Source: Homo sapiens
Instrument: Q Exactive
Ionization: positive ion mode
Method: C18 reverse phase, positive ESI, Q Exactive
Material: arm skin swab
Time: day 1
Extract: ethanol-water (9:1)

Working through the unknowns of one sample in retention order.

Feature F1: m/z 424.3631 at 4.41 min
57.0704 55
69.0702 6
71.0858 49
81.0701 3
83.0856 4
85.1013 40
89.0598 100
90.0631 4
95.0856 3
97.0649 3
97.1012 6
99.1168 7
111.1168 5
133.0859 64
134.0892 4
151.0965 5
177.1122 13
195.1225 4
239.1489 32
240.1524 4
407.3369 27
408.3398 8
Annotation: Tentatively Laureth-5, CCCCCCCCCCCCOCCOCCOCCOCCOCCO or a related isomer (C22H46O6, [M+NH4]+).
Ranked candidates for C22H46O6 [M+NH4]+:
Laureth-5, CCCCCCCCCCCCOCCOCCOCCOCCOCCO: 0.69
CCCCCC(C)CCCCCOCCOCCOCCOCCOCCO: 0.07
CCCCCCCCC(C)CCOCCOCCOCCOCCOCCO: 0.06
CCCCCCC(C)CCCCOCCOCCOCCOCCOCCO: 0.03
none of these: 0.15
Peak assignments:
57.0704 C4H9+
69.0702 C5H9+
71.0858 C5H11+
83.0856 C6H11+
85.1013 C6H13+
97.1012 C7H13+
99.1168 C7H15+
111.1168 C8H15+
151.0965 C6H15O4+
239.1489 C10H23O6+
407.3369 C22H47O6+ (loss of NH3)

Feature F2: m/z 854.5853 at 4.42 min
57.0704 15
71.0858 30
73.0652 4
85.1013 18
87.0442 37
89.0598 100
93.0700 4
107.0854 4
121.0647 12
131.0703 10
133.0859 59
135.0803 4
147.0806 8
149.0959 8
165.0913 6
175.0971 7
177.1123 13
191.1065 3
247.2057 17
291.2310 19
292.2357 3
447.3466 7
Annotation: Tentatively CCCCCCCCCc1ccc(OCCOCCOCCOCCOCCOCCOCCOCCOCCOCCOCCOCCOCCOCCO)cc1 or a related isomer (C43H80O15, [M+NH4]+).
Ranked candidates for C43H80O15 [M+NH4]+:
CCCCCCCCCc1ccc(OCCOCCOCCOCCOCCOCCOCCOCCOCCOCCOCCOCCOCCOCCO)cc1: 0.33
CCC(C)CCC(CC)c1ccc(OCCOCCOCCOCCOCCOCCOCCOCCOCCOCCOCCOCCOCCOCCO)cc1: 0.06
CCCCCCC(C)(C)c1ccc(OCCOCCOCCOCCOCCOCCOCCOCCOCCOCCOCCOCCOCCOCCO)cc1: 0.04
none of these: 0.57
Peak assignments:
57.0704 C4H9+
71.0858 C5H11+
73.0652 C4H9O+
85.1013 C6H13+
87.0442 C4H7O2+
89.0598 C4H9O2+
121.0647 C8H9O+
131.0703 C6H11O3+
133.0859 C6H13O3+
147.0806 C10H11O+
149.0959 C10H13O+
165.0913 C10H13O2+
175.0971 C8H15O4+
177.1123 C8H17O4+
247.2057 C17H27O+
291.2310 C19H31O2+
447.3466 C28H47O4+

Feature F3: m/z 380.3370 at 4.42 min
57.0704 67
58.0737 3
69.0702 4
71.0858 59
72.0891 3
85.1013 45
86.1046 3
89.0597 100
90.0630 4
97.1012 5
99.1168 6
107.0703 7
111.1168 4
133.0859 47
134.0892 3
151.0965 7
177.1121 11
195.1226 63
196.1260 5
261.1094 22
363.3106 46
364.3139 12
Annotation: Likely 3,6,9,12-Tetraoxatetracosan-1-ol, CCCCCCCCCCCCOCCOCCOCCOCCO or a close isomer (C20H42O5, [M+NH4]+).
Ranked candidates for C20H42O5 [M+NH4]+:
3,6,9,12-Tetraoxatetracosan-1-ol, CCCCCCCCCCCCOCCOCCOCCOCCO: 0.78
2-[2-[2-[2-(5-methylundecoxy)ethoxy]ethoxy]ethoxy]ethanol, CCCCCCC(C)CCCCOCCOCCOCCOCCO: 0.05
none of these: 0.17
Peak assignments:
57.0704 C4H9+
69.0702 C5H9+
71.0858 C5H11+
85.1013 C6H13+
97.1012 C7H13+
99.1168 C7H15+
107.0703 C4H11O3+
111.1168 C8H15+
151.0965 C6H15O4+
195.1226 C8H19O5+
363.3106 C20H43O5+ (loss of NH3)

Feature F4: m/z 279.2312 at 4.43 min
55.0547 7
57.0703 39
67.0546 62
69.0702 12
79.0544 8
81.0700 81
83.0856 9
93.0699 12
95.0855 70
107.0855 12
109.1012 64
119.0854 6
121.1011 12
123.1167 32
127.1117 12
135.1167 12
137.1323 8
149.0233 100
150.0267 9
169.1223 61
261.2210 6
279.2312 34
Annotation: The ion is C18H31O2+.
Peak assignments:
55.0547 C4H7+
57.0703 C4H9+
67.0546 C5H7+
69.0702 C5H9+
79.0544 C6H7+
81.0700 C6H9+
83.0856 C6H11+
93.0699 C7H9+
95.0855 C7H11+
107.0855 C8H11+
109.1012 C8H13+
119.0854 C9H11+
123.1167 C9H15+
127.1117 C8H15O+
135.1167 C10H15+
137.1323 C10H17+
169.1223 C10H17O2+
261.2210 C18H29O+ (loss of H2O)
279.2312 C18H31O2+ precursor

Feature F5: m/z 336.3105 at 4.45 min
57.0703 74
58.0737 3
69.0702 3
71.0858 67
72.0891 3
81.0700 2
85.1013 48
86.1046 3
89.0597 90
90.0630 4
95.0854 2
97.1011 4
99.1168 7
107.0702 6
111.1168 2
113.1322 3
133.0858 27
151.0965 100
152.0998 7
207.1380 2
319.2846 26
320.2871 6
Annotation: Likely Triethylene Glycol Monododecyl Ether, CCCCCCCCCCCCOCCOCCOCCO or a close isomer (C18H38O4, [M+NH4]+). Class: Organooxygen compounds.
Ranked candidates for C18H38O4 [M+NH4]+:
Triethylene Glycol Monododecyl Ether, CCCCCCCCCCCCOCCOCCOCCO: 0.79
2-[2-[2-(10-methylundecoxy)ethoxy]ethoxy]ethanol, CC(C)CCCCCCCCCOCCOCCOCCO: 0.03
none of these: 0.18
Peak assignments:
57.0703 C4H9+
71.0858 C5H11+
85.1013 C6H13+
99.1168 C7H15+
107.0702 C4H11O3+
151.0965 C6H15O4+
319.2846 C18H39O4+ (loss of NH3)

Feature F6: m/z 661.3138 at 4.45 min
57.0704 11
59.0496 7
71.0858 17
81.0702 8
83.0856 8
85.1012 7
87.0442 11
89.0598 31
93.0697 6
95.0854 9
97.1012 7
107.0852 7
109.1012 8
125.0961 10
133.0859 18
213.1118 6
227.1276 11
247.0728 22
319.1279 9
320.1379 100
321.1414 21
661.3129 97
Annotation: By mass alone: 109.1012 C8H13+, 107.0852 C8H11+, 97.1012 C7H13+, 95.0854 C7H11+, 93.0697 C7H9+, 89.0598 C4H9O2+, 87.0442 C4H7O2+, 85.1012 C6H13+, 83.0856 C6H11+, 81.0702 C6H9+, 71.0858 C5H11+, 59.0496 C3H7O+, 57.0704 C4H9+. Commonly read as 89.0598 (polyethylene glycol unit), though other structures fit. Formula: undetermined. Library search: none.

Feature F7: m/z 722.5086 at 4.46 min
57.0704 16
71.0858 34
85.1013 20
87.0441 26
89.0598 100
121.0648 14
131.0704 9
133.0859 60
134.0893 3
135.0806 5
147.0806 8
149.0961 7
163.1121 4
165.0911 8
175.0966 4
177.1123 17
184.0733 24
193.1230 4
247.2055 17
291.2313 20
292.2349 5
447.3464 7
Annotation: Tentatively CCCCCCCCCc1ccc(OCCOCCOCCOCCOCCOCCOCCOCCOCCOCCOCCO)cc1 or a related isomer (C37H68O12, [M+NH4]+).
Ranked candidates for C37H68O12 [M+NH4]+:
CCCCCCCCCc1ccc(OCCOCCOCCOCCOCCOCCOCCOCCOCCOCCOCCO)cc1: 0.37
CCCCCCC(C)(C)c1ccc(OCCOCCOCCOCCOCCOCCOCCOCCOCCOCCOCCO)cc1: 0.11
CCC(C)CCC(CC)c1ccc(OCCOCCOCCOCCOCCOCCOCCOCCOCCOCCOCCO)cc1: 0.06
none of these: 0.46
Peak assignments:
57.0704 C4H9+
71.0858 C5H11+
85.1013 C6H13+
87.0441 C4H7O2+
89.0598 C4H9O2+
121.0648 C8H9O+
131.0704 C6H11O3+
133.0859 C6H13O3+
135.0806 C9H11O+
147.0806 C10H11O+
149.0961 C10H13O+
163.1121 C11H15O+
165.0911 C10H13O2+
175.0966 C8H15O4+
177.1123 C8H17O4+
184.0733 C9H12O4+•
247.2055 C17H27O+
291.2313 C19H31O2+

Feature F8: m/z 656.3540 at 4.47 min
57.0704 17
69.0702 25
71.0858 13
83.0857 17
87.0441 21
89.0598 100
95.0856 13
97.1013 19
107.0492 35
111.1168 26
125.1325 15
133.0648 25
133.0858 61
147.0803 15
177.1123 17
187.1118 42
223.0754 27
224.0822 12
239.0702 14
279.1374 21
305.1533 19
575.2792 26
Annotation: By mass alone: 125.1325 C9H17+, 111.1168 C8H15+, 97.1013 C7H13+, 95.0856 C7H11+, 89.0598 C4H9O2+, 87.0441 C4H7O2+, 83.0857 C6H11+, 71.0858 C5H11+, 69.0702 C5H9+, 57.0704 C4H9+. Commonly read as 89.0598 (polyethylene glycol unit), though other structures fit. Ranked ion formulas (unconfirmed): C33H55NO10P+ (100% of fragment height). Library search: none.
